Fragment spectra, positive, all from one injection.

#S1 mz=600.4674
78.0711 (5), 89.0592 (79, C4H9O2+), 133.0853 (100, C6H13O3+), 177.1108 (31, C8H17O4+), 203.0607 (5), 229.9115 (5), 254.7455 (5), 287.8078 (6), 311.2945 (5), 381.4577 (5), 560.3244 (5), 596.6459 (6), 597.4211 (6)
Annotation: Likely Polidocanol, CCCCCCCCCCCCOCCOCCOCCOCCOCCOCCOCCOCCOCCO or a close isomer (C30H62O10, [M+NH4]+). Likely class: Organooxygen compounds. (p = 0.85). RT = 605 s.
Possible structures for C30H62O10 [M+NH4]+ (probability): Polidocanol, CCCCCCCCCCCCOCCOCCOCCOCCOCCOCCOCCOCCOCCO (0.85) | none of these (0.15)

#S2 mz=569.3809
171.0038 (1), 189.0144 (1, C8H6NaO4+), 239.1607 (3, C12H24NaO3+), 241.0863 (1), 243.1015 (2, C15H15O3+), 253.1764 (1, C13H26NaO3+), 349.2698 (13, C20H38NaO3+), 357.2022 (3, C20H30NaO4+), 358.2028 (1), 371.2173 (5, C21H32NaO4+), 372.2209 (1), 387.1755 (5, C20H28NaO6+), 388.1797 (1), 398.2432 (1), 401.1926 (2, C21H30NaO6+), 429.0928 (1), 455.2740 (1, C26H40NaO5+), 469.2885 (1, C27H42NaO5+), 483.3039 (1), 497.3209 (1, C29H46NaO5+ (loss of C4H8O)), 511.3392 (1), 569.3794 (100, precursor)
Annotation: Likely formula C33H54O6 ([M+Na]+, ion C33H54NaO6+). (p = 0.80). RT = 684 s

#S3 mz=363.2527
149.0229 (100, C8H5O3+)
Annotation: Likely formula C22H34O4 ([M+H]+, ion C22H35O4+). Likely class: Benzene and substituted derivatives. (p = 0.73). RT = 667 s.
Possible structures for C22H34O4 [M+H]+ (probability): Diheptyl phthalate, CCCCCCCOC(=O)c1ccccc1C(=O)OCCCCCCC (0.26) | Diisoheptyl phthalate, CC(C)CCCCOC(=O)c1ccccc1C(=O)OCCCCC(C)C (0.10) | none of these (0.64)

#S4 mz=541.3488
60.0415 (2), 171.0050 (1), 189.0149 (1, C8H6NaO4+), 197.1139 (1, C9H18NaO3+), 209.1507 (1, C11H22NaO2+), 210.1538 (1), 211.1298 (4, C10H20NaO3+), 225.1454 (2, C11H22NaO3+), 345.1303 (1, C17H22NaO6+), 357.1664 (1, C19H26NaO5+), 357.2044 (2, C22H29O4+), 358.1707 (2), 358.2078 (1), 359.1449 (7, C18H24NaO6+), 360.1480 (1), 371.2181 (3, C21H32NaO4+), 372.2234 (1), 373.1605 (3, C19H26NaO6+), 374.1646 (1), 495.3431 (5, C30H48NaO4+ (loss of CH2O2)), 496.3463 (1), 541.3448 (100, precursor)
Annotation: Likely formula C31H50O6 ([M+Na]+, ion C31H50NaO6+). (p = 0.86). RT = 693 s

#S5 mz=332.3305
91.0537 (5, C7H7+), 119.0850 (1, C9H11+), 240.2678 (11, C16H34N+ (loss of C7H8)), 300.1660 (1), 332.3300 (100, precursor)
Annotation: [M]+ of C23H42N; a weak lead is Benzyl-dimethyl-tetradecylammonium, CCCCCCCCCCCCCC[N+](C)(C)Cc1ccccc1 or something close to it. Likely class: Benzene and substituted derivatives. (p = 0.67). RT = 569 s.
Possible structures for C23H42N [M]+ (probability): Benzyl-dimethyl-tetradecylammonium, CCCCCCCCCCCCCC[N+](C)(C)Cc1ccccc1 (0.32) | none of these (0.68)

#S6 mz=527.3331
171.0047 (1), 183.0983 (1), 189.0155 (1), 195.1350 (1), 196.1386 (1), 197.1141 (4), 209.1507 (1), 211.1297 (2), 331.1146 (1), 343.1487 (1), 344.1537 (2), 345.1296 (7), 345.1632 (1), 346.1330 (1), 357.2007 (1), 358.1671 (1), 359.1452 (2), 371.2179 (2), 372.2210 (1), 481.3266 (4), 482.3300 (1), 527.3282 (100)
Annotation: Mass differences fit CH2O2 to 481.3266. Tentative formulas, best first: C30H48NaO6+, score 0.11. RT = 684 s

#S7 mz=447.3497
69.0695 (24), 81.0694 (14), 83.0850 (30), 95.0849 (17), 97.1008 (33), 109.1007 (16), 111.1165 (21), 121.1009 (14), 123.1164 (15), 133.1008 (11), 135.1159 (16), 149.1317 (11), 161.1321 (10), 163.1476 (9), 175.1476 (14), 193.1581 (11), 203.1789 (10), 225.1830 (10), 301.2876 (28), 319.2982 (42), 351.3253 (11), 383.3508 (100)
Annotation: Small ions: 163.1476 C12H19+, 161.1321 C12H17+, 149.1317 C11H17+, 135.1159 C10H15+, 133.1008 C10H13+, 123.1164 C9H15+, 121.1009 C9H13+, 111.1165 C8H15+, 109.1007 C8H13+, 97.1008 C7H13+, 95.0849 C7H11+, 83.0850 C6H11+, 81.0694 C6H9+, 69.0695 C5H9+. Tentative formulas, best first: C25H51O4S+, score 0.48. RT = 670 s

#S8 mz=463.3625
71.0850 (5, C5H11+), 85.1007 (3), 87.0435 (100, C4H7O2+), 381.2964 (6)
Annotation: Likely formula C25H50O7 ([M+H]+, ion C25H51O7+). (p = 0.84). RT = 641 s.
Possible structures for C25H50O7 [M+H]+ (probability): CCCCCCCCCCCCCOCCOCCOCCOCCOCCOC(C)=O (0.45) | none of these (0.55)

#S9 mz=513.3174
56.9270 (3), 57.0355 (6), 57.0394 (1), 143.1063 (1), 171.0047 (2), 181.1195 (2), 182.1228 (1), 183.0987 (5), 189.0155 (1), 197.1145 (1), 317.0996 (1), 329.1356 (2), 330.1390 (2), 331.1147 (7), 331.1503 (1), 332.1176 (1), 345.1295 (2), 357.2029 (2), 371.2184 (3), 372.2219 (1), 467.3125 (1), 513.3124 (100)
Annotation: Mass differences fit CH2O2 to 467.3125. Small ions: 143.1063 C8H15O2+. RT = 677 s

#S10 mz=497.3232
127.1113 (2, C8H15O+), 167.1036 (2, C8H16NaO2+), 171.0046 (5), 189.0152 (4, C8H6NaO4+), 315.1195 (4, C16H20NaO5+), 329.1345 (2, C17H22NaO5+), 329.1711 (1), 343.1864 (2, C19H28NaO4+), 357.2024 (11, C20H30NaO4+), 358.2057 (2), 371.2180 (27, C21H32NaO4+), 372.2214 (5), 385.2336 (4, C22H34NaO4+), 497.3218 (100, precursor)
Annotation: Best ion formula, uncertain: C29H46NaO5+. (p = 0.51). RT = 680 s

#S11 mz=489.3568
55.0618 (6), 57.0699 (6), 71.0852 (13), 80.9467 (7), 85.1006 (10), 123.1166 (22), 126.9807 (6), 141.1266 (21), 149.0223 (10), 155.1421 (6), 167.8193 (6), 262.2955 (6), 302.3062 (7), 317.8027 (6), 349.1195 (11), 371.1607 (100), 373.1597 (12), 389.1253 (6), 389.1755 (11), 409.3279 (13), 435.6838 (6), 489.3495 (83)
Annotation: Small ions: 155.1421 C10H19O+, 141.1266 C9H17O+, 123.1166 C9H15+, 85.1006 C6H13+, 71.0852 C5H11+, 57.0699 C4H9+. RT = 683 s

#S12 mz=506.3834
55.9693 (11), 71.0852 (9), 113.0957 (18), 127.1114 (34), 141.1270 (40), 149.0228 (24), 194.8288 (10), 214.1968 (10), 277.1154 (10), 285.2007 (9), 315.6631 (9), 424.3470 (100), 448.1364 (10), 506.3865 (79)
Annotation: Small ions: 141.1270 C9H17O+, 127.1114 C8H15O+, 113.0957 C7H13O+, 71.0852 C5H11+. RT = 679 s

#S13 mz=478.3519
57.0701 (9, C4H9+), 71.0850 (22, C5H11+), 85.0643 (100, C5H9O+), 85.1006 (19, C6H13+), 99.0799 (42, C6H11O+), 100.0494 (4), 112.9344 (3), 113.0956 (29, C7H13O+), 141.1269 (29, C9H17O+), 149.0228 (34, C8H5O3+), 169.1586 (7, C11H21O+), 417.1640 (4)
Annotation: Best ion formula, uncertain: C28H48NO5+. (p = 0.69). RT = 657 s

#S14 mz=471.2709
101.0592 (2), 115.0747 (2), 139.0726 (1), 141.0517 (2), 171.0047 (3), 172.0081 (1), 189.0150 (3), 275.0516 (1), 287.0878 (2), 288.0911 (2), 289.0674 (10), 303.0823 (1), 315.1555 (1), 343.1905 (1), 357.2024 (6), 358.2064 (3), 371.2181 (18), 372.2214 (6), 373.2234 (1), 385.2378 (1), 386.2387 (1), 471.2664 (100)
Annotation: Small ions: 115.0747 C6H11O2+, 101.0592 C5H9O2+. RT = 658 s

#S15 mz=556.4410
89.0592 (81, C4H9O2+), 107.0697 (6, C4H11O3+), 130.0854 (4), 133.0855 (100, C6H13O3+), 177.1116 (25, C8H17O4+), 221.1379 (3), 283.1750 (3), 327.2003 (5, C14H31O8+), 371.2263 (9, C16H35O9+)
Annotation: Likely Octaethylene glycol monododecyl ether, CCCCCCCCCCCCOCCOCCOCCOCCOCCOCCOCCOCCO or a close isomer (C28H58O9, [M+NH4]+). (p = 0.70). RT = 604 s.
Possible structures for C28H58O9 [M+NH4]+ (probability): Octaethylene glycol monododecyl ether, CCCCCCCCCCCCOCCOCCOCCOCCOCCOCCOCCOCCO (0.70) | none of these (0.30)

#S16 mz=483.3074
113.0955 (1), 171.0046 (6), 181.1194 (1), 189.0151 (4, C8H6NaO4+), 301.1039 (2, C15H18NaO5+), 315.1552 (1), 329.1342 (1), 329.1712 (2, C18H26NaO4+), 343.1864 (2, C19H28NaO4+), 357.2025 (11, C20H30NaO4+), 358.2063 (2), 371.2181 (35, C21H32NaO4+), 372.2215 (7), 385.2338 (4, C22H34NaO4+ (loss of C6H10O)), 483.3064 (100, precursor)
Annotation: Best ion formula, uncertain: C28H44NaO5+. (p = 0.56). RT = 673 s

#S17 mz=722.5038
71.0851 (19, C5H11+), 85.1007 (18, C6H13+), 87.0436 (22, C4H7O2+), 89.0592 (99, C4H9O2+), 107.0698 (9, C4H11O3+), 121.0642 (18, C8H9O+), 131.0698 (9, C6H11O3+), 133.0855 (100, C6H13O3+), 135.0803 (4), 147.0800 (16, C10H11O+), 149.0957 (9, C10H13O+), 163.1114 (7, C11H15O+), 165.0905 (21, C10H13O2+), 175.0959 (4, C8H15O4+), 177.1119 (20, C8H17O4+), 191.1058 (5, C12H15O2+), 193.1213 (5, C12H17O2+), 209.1163 (8, C12H17O3+), 247.2050 (68, C17H27O+), 273.2202 (8, C19H29O+), 289.2517 (4), 291.2310 (79, C19H31O2+)
Annotation: [M+NH4]+ of C37H68O12; a weak lead is CCCCCCCCCc1ccc(OCCOCCOCCOCCOCCOCCOCCOCCOCCOCCOCCO)cc1 or something close to it. Likely class: Phenol ethers. (p = 0.52). RT = 592 s.
Possible structures for C37H68O12 [M+NH4]+ (probability): CCCCCCCCCc1ccc(OCCOCCOCCOCCOCCOCCOCCOCCOCCOCCOCCO)cc1 (0.37) | CCCCCCC(C)(C)c1ccc(OCCOCCOCCOCCOCCOCCOCCOCCOCCOCCOCCO)cc1 (0.11) | CCC(C)CCC(CC)c1ccc(OCCOCCOCCOCCOCCOCCOCCOCCOCCOCCOCCO)cc1 (0.06) | none of these (0.46)

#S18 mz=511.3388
56.9271 (1), 141.1269 (1, C9H17O+), 155.1426 (1, C10H19O+), 171.0048 (2), 189.0154 (1, C8H6NaO4+), 209.1504 (1, C11H22NaO2+), 329.1355 (3, C17H22NaO5+), 343.1502 (1, C18H24NaO5+), 343.1871 (4, C19H28NaO4+), 357.1657 (1, C19H26NaO5+), 357.2021 (6, C20H30NaO4+), 371.2184 (11, C21H32NaO4+), 385.2357 (1, C24H33O4+), 405.3328 (1), 511.3379 (100, precursor)
Annotation: Likely formula C30H48O5 ([M+Na]+, ion C30H48NaO5+). Likely class: Benzene and substituted derivatives. (p = 0.85). RT = 700 s

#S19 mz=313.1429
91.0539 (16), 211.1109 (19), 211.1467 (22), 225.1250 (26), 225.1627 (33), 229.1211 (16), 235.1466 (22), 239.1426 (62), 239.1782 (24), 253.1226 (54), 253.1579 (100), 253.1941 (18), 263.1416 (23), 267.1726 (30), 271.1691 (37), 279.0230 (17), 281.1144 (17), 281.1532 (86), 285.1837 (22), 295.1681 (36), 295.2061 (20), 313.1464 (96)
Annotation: The ion is C19H21O4+. RT = 586 s

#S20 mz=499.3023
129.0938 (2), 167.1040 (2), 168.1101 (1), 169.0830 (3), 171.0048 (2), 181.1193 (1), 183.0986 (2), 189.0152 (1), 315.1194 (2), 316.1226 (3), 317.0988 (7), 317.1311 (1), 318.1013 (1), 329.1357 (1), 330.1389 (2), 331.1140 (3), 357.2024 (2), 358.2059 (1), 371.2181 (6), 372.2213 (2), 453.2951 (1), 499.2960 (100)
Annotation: Mass differences fit CH2O2 to 453.2951. Tentative formulas, best first: C28H44NaO6+, score 0.11. RT = 669 s

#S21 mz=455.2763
171.0048 (8), 189.0152 (7, C8H6NaO4+), 273.0727 (5, C13H14NaO5+), 315.1559 (2), 357.2026 (8, C20H30NaO4+ (loss of C6H10O)), 358.2061 (2), 371.2183 (52, C21H32NaO4+ (loss of C5H8O)), 372.2216 (12), 455.2723 (100, precursor)
Annotation: Likely formula C26H40O5 ([M+Na]+, ion C26H40NaO5+). Likely class: Benzene and substituted derivatives. (p = 0.80). RT = 655 s

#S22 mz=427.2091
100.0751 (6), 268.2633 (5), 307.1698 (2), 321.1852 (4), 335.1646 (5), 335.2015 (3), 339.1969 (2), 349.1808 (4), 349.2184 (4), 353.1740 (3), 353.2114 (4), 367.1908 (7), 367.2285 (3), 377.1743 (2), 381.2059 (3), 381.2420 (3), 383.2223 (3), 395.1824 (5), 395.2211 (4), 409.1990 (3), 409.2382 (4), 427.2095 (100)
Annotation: Best ion formula, uncertain: C25H31O6+. Possibly formed in the source. RT = 548 s

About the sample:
Source given for the study: environmental samples
Instrument: Q Exactive
This injection: setting: Eastern Tropical North Pacific, deep water (>500 m); material: deep seawater dissolved organic matter
Title: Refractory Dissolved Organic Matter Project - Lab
